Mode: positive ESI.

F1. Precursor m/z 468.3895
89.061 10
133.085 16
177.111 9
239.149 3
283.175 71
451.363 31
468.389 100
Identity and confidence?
[M+NH4]+ of C24H50O7; a weak lead is Hexaethylene glycol monododecyl ether, CCCCCCCCCCCCOCCOCCOCCOCCOCCOCCO or something close to it. Class: Organooxygen compounds. Confidence 0.51. RT 99 s.
Peak assignments: 468.389 C24H54NO7+ precursor; 451.363 C24H51O7+; 283.175 C12H27O7+
Candidates for C24H50O7 [M+NH4]+, with the chance of each: Hexaethylene glycol monododecyl ether, CCCCCCCCCCCCOCCOCCOCCOCCOCCOCCO (0.27); CCCCCCCCCCC(C)OCCOCCOCCOCCOCCOCCO (in silico) (0.04); CCCCCCCC(CCCC)OCCOCCOCCOCCOCCOCCO (0.03); other (0.66)

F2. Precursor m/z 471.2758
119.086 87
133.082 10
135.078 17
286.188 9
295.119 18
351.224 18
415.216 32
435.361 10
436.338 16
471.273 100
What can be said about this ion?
Ion formula probably C29H35N4O2+. Confidence 0.54. RT 99 s.
Peak assignments: 471.273 C29H35N4O2+ precursor; 295.119 C16H15N4O2+; 135.078 C7H9N3+•; 119.086 C9H11+

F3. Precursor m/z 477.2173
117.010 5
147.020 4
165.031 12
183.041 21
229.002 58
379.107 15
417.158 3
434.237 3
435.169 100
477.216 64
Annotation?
Ion formula probably C22H39O7P2+. Class: Benzene and substituted derivatives. Confidence 0.74. RT 99 s.
Peak assignments: 477.216 C22H39O7P2+ precursor; 435.169 C19H33O7P2+; 379.107 C15H25O7P2+; 229.002 C5H11O6P2+; 165.031 C5H10O4P+; 147.020 C5H8O3P+

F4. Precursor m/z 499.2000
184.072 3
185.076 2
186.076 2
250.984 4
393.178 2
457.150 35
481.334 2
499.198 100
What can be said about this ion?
Ion formula probably C22H38NaO7P2+. This ion alone may not settle the call. Confidence 0.69. RT 100 s.
Peak assignments: 499.198 C22H38NaO7P2+ precursor; 457.150 C19H32NaO7P2+; 250.984 C5H10NaO6P2+

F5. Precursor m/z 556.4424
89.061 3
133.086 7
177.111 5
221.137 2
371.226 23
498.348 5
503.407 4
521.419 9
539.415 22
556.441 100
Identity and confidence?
[M+NH4]+ of C28H58O9; a weak lead is Octaethylene glycol monododecyl ether, CCCCCCCCCCCCOCCOCCOCCOCCOCCOCCOCCOCCO or something close to it. Class: Organooxygen compounds. Confidence 0.59. RT 100 s.
Peak assignments: 556.441 C28H62NO9+ precursor; 539.415 C28H59O9+; 371.226 C16H35O9+; 221.137 C10H21O5+; 133.086 C6H13O3+
Candidates for C28H58O9 [M+NH4]+, with the chance of each: Octaethylene glycol monododecyl ether, CCCCCCCCCCCCOCCOCCOCCOCCOCCOCCOCCOCCO (0.59); CCCCCCCCCCC(C)OCCOCCOCCOCCOCCOCCOCCOCCO (in silico) (0.03); other (0.38)

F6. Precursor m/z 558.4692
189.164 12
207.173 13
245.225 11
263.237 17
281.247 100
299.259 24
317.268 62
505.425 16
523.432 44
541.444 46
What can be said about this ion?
Ion formula probably C32H64NO6+. Confidence 0.89. RT 100 s.
Peak assignments: 541.444 C32H61O6+; 505.425 C32H57O4+; 317.268 C18H37O4+; 299.259 C18H35O3+; 281.247 C18H33O2+; 263.237 C18H31O+; 245.225 C18H29+; 189.164 C14H21+

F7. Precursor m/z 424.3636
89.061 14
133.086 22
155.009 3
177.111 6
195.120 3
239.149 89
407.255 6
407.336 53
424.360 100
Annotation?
Losses from the precursor: NH3 to 407.336. Low-mass fragments fit 89.061 C4H9O2+. Often a marker: 89.061 (polyethylene glycol unit); isomers are possible. No confident formula. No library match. RT 102 s.

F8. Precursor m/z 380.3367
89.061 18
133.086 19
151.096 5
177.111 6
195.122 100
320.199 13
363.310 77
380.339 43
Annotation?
[M+NH4]+ of C20H42O5; probably 3,6,9,12-Tetraoxatetracosan-1-ol, CCCCCCCCCCCCOCCOCCOCCOCCO or a near isomer. Class: Organooxygen compounds. Confidence 0.79. RT 104 s.
Peak assignments: 380.339 C20H46NO5+ precursor; 363.310 C20H43O5+; 195.122 C8H19O5+; 151.096 C6H15O4+
Candidates for C20H42O5 [M+NH4]+, with the chance of each: 3,6,9,12-Tetraoxatetracosan-1-ol, CCCCCCCCCCCCOCCOCCOCCOCCO (0.79); 2-[2-[2-[2-(3-methylundecoxy)ethoxy]ethoxy]ethoxy]ethanol, CCCCCCCCC(C)CCOCCOCCOCCOCCO (0.04); other (0.17)

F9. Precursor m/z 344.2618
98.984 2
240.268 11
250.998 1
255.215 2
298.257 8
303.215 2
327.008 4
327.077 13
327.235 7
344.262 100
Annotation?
C19H38NO2S+; most likely C19H37NO2S as [M+H]+. No structure assigned. Confidence 0.85. RT 107 s.
Peak assignments: 344.262 C19H38NO2S+ precursor; 327.235 C19H35O2S+; 298.257 C18H36NS+; 255.215 C16H31S+; 240.268 C16H34N+
Candidates for C19H37NO2S [M+H]+, with the chance of each: CCCCCCCCCCCCCCCC1NC(C(=O)O)CS1 (in silico) (0.20); other (0.80)

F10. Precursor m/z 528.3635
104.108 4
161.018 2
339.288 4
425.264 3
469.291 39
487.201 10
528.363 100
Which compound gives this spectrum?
Losses from the precursor: C3H9N to 469.291. Low-mass fragments fit 104.108 C5H14NO+. No confident formula. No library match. RT 110 s.

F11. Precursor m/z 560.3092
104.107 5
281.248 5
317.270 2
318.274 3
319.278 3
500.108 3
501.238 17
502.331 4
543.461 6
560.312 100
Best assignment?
A weak lead: LPC 18:1, C26H52NO7P, [M+K]+. A better scan would help confirm this. Confidence 0.69. RT 113 s.
Peak assignments: 560.312 C26H52KNO7P+ precursor; 502.331 C26H49NO6P+; 501.238 C23H43KO7P+; 317.270 C18H37O4+; 281.248 C18H33O2+; 104.107 C5H14NO+

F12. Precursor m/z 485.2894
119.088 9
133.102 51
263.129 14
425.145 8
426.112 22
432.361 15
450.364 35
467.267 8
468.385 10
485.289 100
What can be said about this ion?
Likely CCCc1ccc(C2OC(C(O)CO)C3OC(c4ccc(CCC)cc4)OC(CCC)C3O2)cc1 (C29H40O6, [M+H]+). RT 115 s.

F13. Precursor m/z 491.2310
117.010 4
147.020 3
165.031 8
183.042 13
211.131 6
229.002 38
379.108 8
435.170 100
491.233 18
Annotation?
Ion formula probably C23H41O7P2+. Class: Benzene and substituted derivatives. Confidence 0.59. RT 119 s.
Peak assignments: 491.233 C23H41O7P2+ precursor; 435.170 C19H33O7P2+; 379.108 C15H25O7P2+; 229.002 C5H11O6P2+; 165.031 C5H10O4P+

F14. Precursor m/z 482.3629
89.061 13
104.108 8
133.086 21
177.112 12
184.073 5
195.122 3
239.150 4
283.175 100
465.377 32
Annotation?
Ion formula probably C24H53NO6P+. RT 119 s.

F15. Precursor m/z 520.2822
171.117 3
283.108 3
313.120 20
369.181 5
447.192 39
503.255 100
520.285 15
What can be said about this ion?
Losses from the precursor: NH3 to 503.255. Formula candidates: C30H38N3O5+ 0.20. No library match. RT 120 s.

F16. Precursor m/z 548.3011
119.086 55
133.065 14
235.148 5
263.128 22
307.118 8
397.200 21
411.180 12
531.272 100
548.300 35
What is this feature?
C33H42NO6+; most likely C33H38O6 as [M+NH4]+. No structure assigned. Confidence 0.90. RT 120 s.
Peak assignments: 548.300 C33H42NO6+ precursor; 531.272 C33H39O6+; 411.180 C24H27O6+; 397.200 C24H29O5+; 307.118 C16H19O6+; 263.128 C15H19O4+; 235.148 C18H19+; 133.065 C9H9O+; 119.086 C9H11+

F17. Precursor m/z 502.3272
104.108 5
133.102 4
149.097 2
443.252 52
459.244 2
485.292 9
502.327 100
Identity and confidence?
Losses from the precursor: C3H9N to 443.252. Low-mass fragments fit 133.102 C10H13+, 104.108 C5H14NO+. No confident formula. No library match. RT 122 s.

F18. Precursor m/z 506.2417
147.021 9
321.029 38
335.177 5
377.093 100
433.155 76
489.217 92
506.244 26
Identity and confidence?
C23H42NO7P2+; most likely C23H38O7P2 as [M+NH4]+. No structure assigned. Confidence 0.81. RT 122 s.
Peak assignments: 506.244 C23H42NO7P2+ precursor; 489.217 C23H39O7P2+; 433.155 C19H31O7P2+; 377.093 C15H23O7P2+; 335.177 C19H28O3P+; 321.029 C11H15O7P2+; 147.021 C5H8O3P+
Candidates for C23H38O7P2 [M+NH4]+, with the chance of each: CC(C)(C)c1cc(C(C)(C)C)c(OP2OCC3(CO2)COP(=O)(O)OC3)c(C(C)(C)C)c1 (in silico) (0.18); other (0.82)

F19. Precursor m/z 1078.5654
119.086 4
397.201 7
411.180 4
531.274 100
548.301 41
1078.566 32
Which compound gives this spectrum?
Ion formula probably C66H80NO12+. This ion alone may not settle the call. Much of the strong signal is not assigned to this ion. RT 124 s.

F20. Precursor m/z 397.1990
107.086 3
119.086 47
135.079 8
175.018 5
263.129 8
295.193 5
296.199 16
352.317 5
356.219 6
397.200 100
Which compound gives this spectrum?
Ion formula probably C24H29O5+. Confidence 0.66. RT 124 s.
Peak assignments: 397.200 C24H29O5+ precursor; 263.129 C15H19O4+; 119.086 C9H11+; 107.086 C8H11+
Candidates for C24H30O6 [M+H-H2O]+, with the chance of each: Dimethyldibenzylidene sorbitol, Cc1ccc(C2OC3COC(c4ccc(C)c(C)c4)OC3C(C(O)CO)O2)cc1C (0.17); other (0.83)

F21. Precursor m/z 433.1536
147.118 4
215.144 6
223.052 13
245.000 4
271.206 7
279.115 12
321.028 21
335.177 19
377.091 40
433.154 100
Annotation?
Losses from the precursor: C4H8 to 377.091, H3PO4 to 335.177. Low-mass fragments fit 147.118 C11H15+. Formula candidates: C24H27NaO4P+ 0.09. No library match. RT 124 s.

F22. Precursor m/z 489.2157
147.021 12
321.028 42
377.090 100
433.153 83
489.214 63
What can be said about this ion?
Ion formula probably C23H39O7P2+. This ion alone may not settle the call. Confidence 0.78. RT 124 s.
Peak assignments: 489.214 C23H39O7P2+ precursor; 433.153 C19H31O7P2+; 377.090 C15H23O7P2+; 321.028 C11H15O7P2+; 147.021 C5H8O3P+

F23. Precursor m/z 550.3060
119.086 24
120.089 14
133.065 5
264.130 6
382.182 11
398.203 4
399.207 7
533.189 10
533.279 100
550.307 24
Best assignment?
Losses from the precursor: NH3 to 533.279. Formula candidates: C35H40N3O3+ 0.64; C32H41FN3O4+ 0.10. If C35H40N3O3+: fragments: 533.279 C35H37N2O3+, 399.207 C26H27N2O2+, 382.182 C26H24NO2+, 133.065 C9H9O+, 119.086 C9H11+. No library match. RT 125 s.

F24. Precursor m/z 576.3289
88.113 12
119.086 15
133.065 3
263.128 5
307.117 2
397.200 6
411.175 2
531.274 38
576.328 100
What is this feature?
Losses from the precursor: C2H7N to 531.274. Formula candidates: C28H51NO9P+ 0.70. The first would be C28H50NO9P as [M+H]+. If C28H51NO9P+: peaks explained: 531.274 C26H44O9P+, 397.200 C17H34O8P+, 263.128 C15H19O4+, 133.065 C9H9O+, 119.086 C9H11+, 88.113 C5H14N+. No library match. RT 125 s.

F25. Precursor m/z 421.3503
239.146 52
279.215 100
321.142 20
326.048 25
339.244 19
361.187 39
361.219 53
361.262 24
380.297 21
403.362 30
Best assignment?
Ion formula probably C23H49O6+. A better scan would help confirm this. RT 127 s.

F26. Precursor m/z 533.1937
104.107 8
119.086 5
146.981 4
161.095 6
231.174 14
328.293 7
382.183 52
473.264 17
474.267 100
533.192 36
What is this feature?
Low-mass fragments fit 119.086 C9H11+, 104.107 C5H14NO+. No confident formula. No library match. RT 130 s.

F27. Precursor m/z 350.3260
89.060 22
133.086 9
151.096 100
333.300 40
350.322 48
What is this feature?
[M+NH4]+ of C19H40O4; a weak lead is 2-[2-(2-tridecoxyethoxy)ethoxy]ethanol, CCCCCCCCCCCCCOCCOCCOCCO or something close to it. Class: Organooxygen compounds. Confidence 0.51. RT 135 s.
Peak assignments: 333.300 C19H41O4+; 151.096 C6H15O4+
Candidates for C19H40O4 [M+NH4]+, with the chance of each: 2-[2-(2-tridecoxyethoxy)ethoxy]ethanol, CCCCCCCCCCCCCOCCOCCOCCO (0.51); other (0.49)

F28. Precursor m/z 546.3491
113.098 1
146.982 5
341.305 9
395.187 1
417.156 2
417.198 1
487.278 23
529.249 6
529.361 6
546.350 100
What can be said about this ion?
Probably LPC 18:0, C26H54NO7P, as [M+Na]+. Confidence 0.71. RT 136 s.
Peak assignments: 546.350 C26H54NNaO7P+ precursor; 487.278 C23H45NaO7P+; 341.305 C21H41O3+; 146.982 C2H5NaO4P+

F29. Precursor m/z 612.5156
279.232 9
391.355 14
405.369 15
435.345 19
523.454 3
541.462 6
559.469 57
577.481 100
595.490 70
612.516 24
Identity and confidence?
C36H70NO6+; most likely C36H66O6 as [M+NH4]+. No structure assigned. Confidence 0.86. RT 136 s.
Peak assignments: 612.516 C36H70NO6+ precursor; 595.490 C36H67O6+; 577.481 C36H65O5+; 559.469 C36H63O4+; 541.462 C36H61O3+; 391.355 C26H47O2+; 279.232 C18H31O2+

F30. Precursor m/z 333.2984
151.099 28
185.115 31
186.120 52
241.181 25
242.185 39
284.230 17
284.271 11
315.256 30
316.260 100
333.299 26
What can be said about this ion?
Ion formula probably C19H41O4+. A better scan would help confirm this. RT 137 s.

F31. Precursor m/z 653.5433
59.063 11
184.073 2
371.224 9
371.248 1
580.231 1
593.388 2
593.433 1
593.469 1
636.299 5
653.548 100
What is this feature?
Ion formula probably C38H73N2O6+. This ion alone may not settle the call. RT 139 s.

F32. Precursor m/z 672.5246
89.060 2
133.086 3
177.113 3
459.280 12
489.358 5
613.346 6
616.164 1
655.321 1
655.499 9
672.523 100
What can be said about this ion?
C34H74NO11+; most likely C34H70O11 as [M+NH4]+. No structure assigned. Class: Organooxygen compounds. Confidence 0.83. RT 139 s.
Peak assignments: 672.523 C34H74NO11+ precursor; 655.499 C34H71O11+; 459.280 C20H43O11+; 177.113 C8H17O4+; 133.086 C6H13O3+; 89.060 C4H9O2+
Candidates for C34H70O11 [M+NH4]+, with the chance of each: CCCCCCCCCCCCCCOCCOCCOCCOCCOCCOCCOCCOCCOCCOCCO (0.35); CCCCCCCCCCCCC(C)OCCOCCOCCOCCOCCOCCOCCOCCOCCOCCO (in silico) (0.05); other (0.60)

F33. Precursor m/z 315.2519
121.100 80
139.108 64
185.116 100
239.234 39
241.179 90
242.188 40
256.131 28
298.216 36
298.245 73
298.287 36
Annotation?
No confident formula. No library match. RT 140 s.

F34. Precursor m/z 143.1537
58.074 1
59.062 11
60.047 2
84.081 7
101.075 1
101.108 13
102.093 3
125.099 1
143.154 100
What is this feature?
C8H19N2+; most likely C8H18N2 as [M+H]+. No structure assigned. Class: Organonitrogen compounds. Confidence 0.87. RT 142 s.
Peak assignments: 143.154 C8H19N2+ precursor; 101.108 C5H13N2+; 84.081 C5H10N+
Candidates for C8H18N2 [M+H]+, with the chance of each: N,N'-di(propan-2-yl)ethene-1,2-diamine, CC(C)NC=CNC(C)C (0.06); N,N'-di(propan-2-yl)ethanimidamide, CC(=NC(C)C)NC(C)C (0.06); other (0.88)

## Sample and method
Species: Homo sapiens
Run details: clinical group: Sudden Infant Death Syndrome; method: positive mode; material: postmortem serum
Title: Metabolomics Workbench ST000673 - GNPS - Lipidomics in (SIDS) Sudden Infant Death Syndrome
